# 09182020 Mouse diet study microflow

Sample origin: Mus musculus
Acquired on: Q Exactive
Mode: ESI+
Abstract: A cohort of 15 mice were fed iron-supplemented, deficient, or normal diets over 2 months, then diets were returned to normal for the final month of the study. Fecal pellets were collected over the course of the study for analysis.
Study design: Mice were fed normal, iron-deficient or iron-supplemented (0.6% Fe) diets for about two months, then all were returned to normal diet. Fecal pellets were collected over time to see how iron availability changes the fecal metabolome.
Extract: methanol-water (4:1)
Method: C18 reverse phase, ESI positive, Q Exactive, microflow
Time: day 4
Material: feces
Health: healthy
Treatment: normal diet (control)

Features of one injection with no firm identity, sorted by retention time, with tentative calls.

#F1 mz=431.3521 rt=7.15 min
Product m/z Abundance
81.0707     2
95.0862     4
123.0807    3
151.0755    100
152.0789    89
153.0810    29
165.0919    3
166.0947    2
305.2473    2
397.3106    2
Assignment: C28H47O3+; most likely C28H46O3 as [M+H]+. No structure assigned. Much of the strong signal is not assigned to this ion.

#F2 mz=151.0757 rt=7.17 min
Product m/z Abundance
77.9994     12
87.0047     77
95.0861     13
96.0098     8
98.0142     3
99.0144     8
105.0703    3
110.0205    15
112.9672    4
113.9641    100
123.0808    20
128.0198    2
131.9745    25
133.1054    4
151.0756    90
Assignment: The ion is C9H11O2+. Possibly formed in the source. Much of the strong signal is not assigned to this ion.

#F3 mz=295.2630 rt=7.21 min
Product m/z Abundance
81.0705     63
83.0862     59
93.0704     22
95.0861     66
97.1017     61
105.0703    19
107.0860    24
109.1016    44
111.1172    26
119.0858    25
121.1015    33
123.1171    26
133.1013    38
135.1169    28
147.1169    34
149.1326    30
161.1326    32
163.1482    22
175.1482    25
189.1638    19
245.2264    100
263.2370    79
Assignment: C19H35O2+; most likely C19H34O2 as [M+H]+. No structure assigned.
Peak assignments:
- 263.2370 C18H31O+ (loss of CH4O)
- 245.2264 C18H29+ (loss of CH6O2)
- 163.1482 C12H19+
- 161.1326 C12H17+
- 149.1326 C11H17+
- 147.1169 C11H15+
- 135.1169 C10H15+
- 133.1013 C10H13+
- 123.1171 C9H15+
- 119.0858 C9H11+
- 111.1172 C8H15+
- 109.1016 C8H13+
- 107.0860 C8H11+
- 105.0703 C8H9+
- 97.1017 C7H13+
- 95.0861 C7H11+
- 93.0704 C7H9+
- 83.0862 C6H11+
- 81.0705 C6H9+

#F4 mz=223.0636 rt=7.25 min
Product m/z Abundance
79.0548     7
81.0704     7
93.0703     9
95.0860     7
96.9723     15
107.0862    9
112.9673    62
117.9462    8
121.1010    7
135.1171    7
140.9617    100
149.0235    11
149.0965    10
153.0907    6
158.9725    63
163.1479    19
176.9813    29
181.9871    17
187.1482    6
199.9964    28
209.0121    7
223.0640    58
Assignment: Fragments with one fitting formula: 107.0862 C8H11+, 95.0860 C7H11+, 93.0703 C7H9+, 81.0704 C6H9+, 79.0548 C6H7+. No formula scored well. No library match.

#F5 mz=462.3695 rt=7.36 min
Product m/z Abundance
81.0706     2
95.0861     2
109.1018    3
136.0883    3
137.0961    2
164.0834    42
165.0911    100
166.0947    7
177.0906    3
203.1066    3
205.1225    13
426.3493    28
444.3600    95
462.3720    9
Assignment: Neutral losses: H2O to 444.3600, 2 H2O to 426.3493. Tentative formulas, best first: C27H48N3O3+ (88% of fragment height); C25H53NO4P+ (88% of fragment height). If right, neutral C27H47N3O3, [M+H]+. Assuming C27H48N3O3+: main product ions: 444.3600 C27H46N3O2+, 426.3493 C27H44N3O+, 205.1225 C13H17O2+, 165.0911 C10H13O2+. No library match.

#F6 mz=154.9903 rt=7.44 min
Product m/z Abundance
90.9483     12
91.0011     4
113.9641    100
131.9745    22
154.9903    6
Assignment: Likely inorganic or metal-containing ion.

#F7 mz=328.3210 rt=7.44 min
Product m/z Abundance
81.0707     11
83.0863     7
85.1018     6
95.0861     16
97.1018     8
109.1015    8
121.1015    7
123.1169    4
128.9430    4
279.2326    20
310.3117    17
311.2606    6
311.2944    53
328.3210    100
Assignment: [M+H]+ of C20H41NO2; probably NAE 18:0, CCCCCCCCCCCCCCCCCC(=O)NCCO or a near isomer. Class: Organonitrogen compounds.
Structure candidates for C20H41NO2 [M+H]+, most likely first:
- NAE 18:0, CCCCCCCCCCCCCCCCCC(=O)NCCO 0.80
- none of these 0.20
Peak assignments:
- 328.3210 C20H42NO2+ (precursor)
- 311.2944 C20H39O2+ (loss of NH3)
- 310.3117 C20H40NO+ (loss of H2O)
- 123.1169 C9H15+
- 109.1015 C8H13+
- 97.1018 C7H13+
- 95.0861 C7H11+
- 85.1018 C6H13+
- 83.0863 C6H11+
- 81.0707 C6H9+

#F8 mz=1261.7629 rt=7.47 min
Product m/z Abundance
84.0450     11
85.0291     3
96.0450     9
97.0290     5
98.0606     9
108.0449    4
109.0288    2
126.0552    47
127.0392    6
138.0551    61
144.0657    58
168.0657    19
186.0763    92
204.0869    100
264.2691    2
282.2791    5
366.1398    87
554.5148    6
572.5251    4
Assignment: Fragments with one fitting formula: 168.0657 C8H10NO3+, 144.0657 C6H10NO3+, 138.0551 C7H8NO2+, 127.0392 C6H7O3+, 126.0552 C6H8NO2+, 98.0606 C5H8NO+, 97.0290 C5H5O2+, 96.0450 C5H6NO+, 84.0450 C4H6NO+. No formula scored well. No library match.

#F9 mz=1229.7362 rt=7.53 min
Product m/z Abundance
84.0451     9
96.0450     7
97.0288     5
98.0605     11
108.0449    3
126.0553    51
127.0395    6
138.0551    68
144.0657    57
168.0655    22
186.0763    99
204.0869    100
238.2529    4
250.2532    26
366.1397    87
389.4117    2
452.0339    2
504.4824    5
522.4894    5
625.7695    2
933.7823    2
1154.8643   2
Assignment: Ion formula probably C59H109N2O24+.
Peak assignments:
- 366.1397 C14H24NO10+
- 250.2532 C17H32N+
- 204.0869 C8H14NO5+
- 186.0763 C8H12NO4+
- 168.0655 C8H10NO3+
- 144.0657 C6H10NO3+
- 138.0551 C7H8NO2+
- 127.0395 C6H7O3+
- 126.0553 C6H8NO2+
- 98.0605 C5H8NO+
- 97.0288 C5H5O2+
- 96.0450 C5H6NO+
- 84.0451 C4H6NO+

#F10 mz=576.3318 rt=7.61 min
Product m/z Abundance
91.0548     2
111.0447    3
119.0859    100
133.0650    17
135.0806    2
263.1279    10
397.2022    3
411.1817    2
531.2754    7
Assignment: Tentative formulas, best first: C35H46NO6+ (85% of fragment height). Assuming C35H46NO6+: fragment formulas: 531.2754 C33H39O6+, 263.1279 C15H19O4+, 133.0650 C9H9O+, 119.0859 C9H11+. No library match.

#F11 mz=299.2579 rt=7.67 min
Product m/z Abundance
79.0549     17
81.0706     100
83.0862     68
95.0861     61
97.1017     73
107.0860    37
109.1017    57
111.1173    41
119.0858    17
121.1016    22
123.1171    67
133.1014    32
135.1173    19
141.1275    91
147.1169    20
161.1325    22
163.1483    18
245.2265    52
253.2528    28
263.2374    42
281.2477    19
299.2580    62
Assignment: C18H35O3+; most likely C18H34O3 as [M+H]+. No structure assigned.
Structure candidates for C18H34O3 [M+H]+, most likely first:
- FA 18:1+1O, CCCCCCCCC1OC1CCCCCCCC(=O)O 0.15
- 10-Oxooctadecanoic acid, CCCCCCCCC(=O)CCCCCCCCC(=O)O 0.05
- 12-Oxooctadecanoic acid, CCCCCCC(=O)CCCCCCCCCCC(=O)O 0.04
- none of these 0.76
Peak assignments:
- 299.2580 C18H35O3+ (precursor)
- 281.2477 C18H33O2+ (loss of H2O)
- 263.2374 C18H31O+ (loss of 2 H2O)
- 253.2528 C17H33O+ (loss of CH2O2)
- 245.2265 C18H29+ (loss of 3 H2O)
- 163.1483 C12H19+
- 161.1325 C12H17+
- 147.1169 C11H15+
- 141.1275 C9H17O+
- 135.1173 C10H15+
- 133.1014 C10H13+
- 123.1171 C9H15+
- 119.0858 C9H11+
- 111.1173 C8H15+
- 109.1017 C8H13+
- 107.0860 C8H11+
- 97.1017 C7H13+
- 95.0861 C7H11+
- 83.0862 C6H11+
- 81.0706 C6H9+
- 79.0549 C6H7+

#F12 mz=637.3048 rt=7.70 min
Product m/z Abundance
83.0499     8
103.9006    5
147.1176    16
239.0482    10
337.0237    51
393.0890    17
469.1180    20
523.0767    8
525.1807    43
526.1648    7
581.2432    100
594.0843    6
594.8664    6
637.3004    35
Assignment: Tentatively CC(C)(C)c1ccc(OP2(=O)OCC3(CO2)COP(=O)(Oc2ccc(C(C)(C)C)cc2C(C)(C)C)OC3)c(C(C)(C)C)c1 (C33H50O8P2, [M+H]+).
Structure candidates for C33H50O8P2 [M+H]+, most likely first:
- CC(C)(C)c1ccc(OP2(=O)OCC3(CO2)COP(=O)(Oc2ccc(C(C)(C)C)cc2C(C)(C)C)OC3)c(C(C)(C)C)c1 0.64
- none of these 0.36
Peak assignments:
- 637.3004 C33H51O8P2+ (precursor)
- 581.2432 C29H43O8P2+ (loss of C4H8)
- 525.1807 C25H35O8P2+
- 469.1180 C21H27O8P2+
- 337.0237 C11H15O8P2+
- 239.0482 C11H12O4P+
- 147.1176 C11H15+
- 83.0499 C5H7O+

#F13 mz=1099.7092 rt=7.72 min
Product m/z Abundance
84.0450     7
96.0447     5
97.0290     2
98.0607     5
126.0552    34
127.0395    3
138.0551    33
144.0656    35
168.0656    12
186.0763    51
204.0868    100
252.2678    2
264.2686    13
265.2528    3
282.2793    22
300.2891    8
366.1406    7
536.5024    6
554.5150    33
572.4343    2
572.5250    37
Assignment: Ion formula probably C54H103N2O20+.
Peak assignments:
- 366.1406 C14H24NO10+
- 282.2793 C18H36NO+
- 264.2686 C18H34N+
- 204.0868 C8H14NO5+
- 186.0763 C8H12NO4+
- 168.0656 C8H10NO3+
- 144.0656 C6H10NO3+
- 138.0551 C7H8NO2+
- 126.0552 C6H8NO2+
- 98.0607 C5H8NO+
- 96.0447 C5H6NO+
- 84.0450 C4H6NO+

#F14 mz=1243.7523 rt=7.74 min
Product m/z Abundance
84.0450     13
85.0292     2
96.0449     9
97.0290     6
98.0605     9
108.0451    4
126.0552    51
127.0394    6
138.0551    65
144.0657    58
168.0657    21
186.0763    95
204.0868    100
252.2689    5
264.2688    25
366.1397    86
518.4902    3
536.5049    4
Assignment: [M+H]+ of C60H110N2O24; a weak lead is iGb4Cer t18:0/16:1, CCCCCCC=CCCCCCCCC(=O)NC(COC1OC(CO)C(OC2OC(CO)C(O)C(OC3OC(CO)C(O)C(OC4OC(CO)C(O)C(O)C4NC(C)=O)C3O)C2O)C(O)C1O)C(O)C(O)CCCCCCCCCCCCCC or something close to it. Class: Sphingolipids.
Peak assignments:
- 366.1397 C14H24NO10+
- 264.2688 C18H34N+
- 252.2689 C17H34N+
- 204.0868 C8H14NO5+
- 186.0763 C8H12NO4+
- 168.0657 C8H10NO3+
- 144.0657 C6H10NO3+
- 138.0551 C7H8NO2+
- 127.0394 C6H7O3+
- 126.0552 C6H8NO2+
- 108.0451 C6H6NO+
- 98.0605 C5H8NO+
- 97.0290 C5H5O2+
- 96.0449 C5H6NO+
- 84.0450 C4H6NO+

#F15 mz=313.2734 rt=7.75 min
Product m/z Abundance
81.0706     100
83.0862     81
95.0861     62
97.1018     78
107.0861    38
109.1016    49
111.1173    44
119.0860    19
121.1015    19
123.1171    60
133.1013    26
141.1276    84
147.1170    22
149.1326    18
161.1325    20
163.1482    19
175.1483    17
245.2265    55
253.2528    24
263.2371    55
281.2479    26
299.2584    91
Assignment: C19H37O3+; most likely C19H36O3 as [M+H]+. No structure assigned.
Structure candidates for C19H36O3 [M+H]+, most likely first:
- Methyl 10-oxooctadecanoate, CCCCCCCCC(=O)CCCCCCCCC(=O)OC 0.17
- CCCCCCCCC1OC1CCCCCCCC(=O)OC 0.03
- none of these 0.80
Peak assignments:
- 299.2584 C18H35O3+ (loss of CH2)
- 281.2479 C18H33O2+ (loss of CH4O)
- 263.2371 C18H31O+ (loss of CH6O2)
- 253.2528 C17H33O+ (loss of C2H4O2)
- 245.2265 C18H29+ (loss of CH8O3)
- 163.1482 C12H19+
- 161.1325 C12H17+
- 149.1326 C11H17+
- 147.1170 C11H15+
- 141.1276 C9H17O+
- 133.1013 C10H13+
- 123.1171 C9H15+
- 119.0860 C9H11+
- 111.1173 C8H15+
- 109.1016 C8H13+
- 107.0861 C8H11+
- 97.1018 C7H13+
- 95.0861 C7H11+
- 83.0862 C6H11+
- 81.0706 C6H9+

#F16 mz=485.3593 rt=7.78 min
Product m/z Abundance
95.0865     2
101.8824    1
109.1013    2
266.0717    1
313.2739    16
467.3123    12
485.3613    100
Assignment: C29H50NaO4+; most likely C29H50O4 as [M+Na]+. No structure assigned. This ion alone may not settle the call.
Peak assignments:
- 485.3613 C29H50NaO4+ (precursor)
- 313.2739 C19H37O3+
- 109.1013 C8H13+
- 95.0865 C7H11+

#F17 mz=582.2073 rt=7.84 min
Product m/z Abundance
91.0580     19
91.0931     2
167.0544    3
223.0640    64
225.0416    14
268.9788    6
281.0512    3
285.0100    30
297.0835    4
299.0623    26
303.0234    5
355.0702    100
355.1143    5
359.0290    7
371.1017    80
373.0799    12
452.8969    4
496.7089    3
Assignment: Likely siloxane background ion.

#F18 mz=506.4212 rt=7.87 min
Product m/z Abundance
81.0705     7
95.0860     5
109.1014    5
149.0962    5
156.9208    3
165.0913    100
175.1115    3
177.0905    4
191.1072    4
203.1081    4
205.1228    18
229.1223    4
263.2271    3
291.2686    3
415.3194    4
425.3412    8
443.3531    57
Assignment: Ion formula probably C31H56NO4+.
Structure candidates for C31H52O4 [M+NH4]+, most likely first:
- CCOC(=O)C(C)CCCC(C)CCCC(C)CCCC1(C)CCc2c(C)c(O)c(C)c(C)c2O1 (in silico) 0.16
- none of these 0.84
Peak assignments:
- 443.3531 C29H47O3+ (loss of C2H9NO)
- 425.3412 C29H45O2+ (loss of C2H11NO2)
- 205.1228 C13H17O2+
- 165.0913 C10H13O2+
- 149.0962 C10H13O+
- 109.1014 C8H13+
- 95.0860 C7H11+
- 81.0705 C6H9+

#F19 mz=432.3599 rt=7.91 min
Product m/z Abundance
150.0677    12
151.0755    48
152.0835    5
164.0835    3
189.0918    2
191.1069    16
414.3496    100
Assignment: Neutral losses: H2O to 414.3496. Tentative formulas, best first: C24H51NO3P+ (97% of fragment height). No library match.

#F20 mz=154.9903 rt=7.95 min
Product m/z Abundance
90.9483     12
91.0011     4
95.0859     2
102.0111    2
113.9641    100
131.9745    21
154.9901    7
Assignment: Likely iron adduct ion: FeC4H7N2O+.

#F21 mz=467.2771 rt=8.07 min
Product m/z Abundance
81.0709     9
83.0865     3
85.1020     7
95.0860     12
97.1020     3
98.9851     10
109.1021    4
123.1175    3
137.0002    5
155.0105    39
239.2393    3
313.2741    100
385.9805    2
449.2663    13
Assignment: Ion formula probably C22H44O8P+.
Peak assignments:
- 449.2663 C22H42O7P+ (loss of H2O)
- 313.2741 C19H37O3+
- 155.0105 C3H8O5P+
- 137.0002 C3H6O4P+
- 109.1021 C8H13+
- 98.9851 H4O4P+
- 95.0860 C7H11+
- 85.1020 C6H13+
- 81.0709 C6H9+

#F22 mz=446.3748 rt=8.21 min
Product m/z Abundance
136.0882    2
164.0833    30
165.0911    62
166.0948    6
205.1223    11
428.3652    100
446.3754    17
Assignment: Neutral losses: H2O to 428.3652. Tentative formulas, best first: C27H48N3O2+ (86% of fragment height). If right, neutral C27H47N3O2, [M+H]+. Assuming C27H48N3O2+: fragment formulas: 428.3652 C27H46N3O+, 205.1223 C13H17O2+, 165.0911 C10H13O2+. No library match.
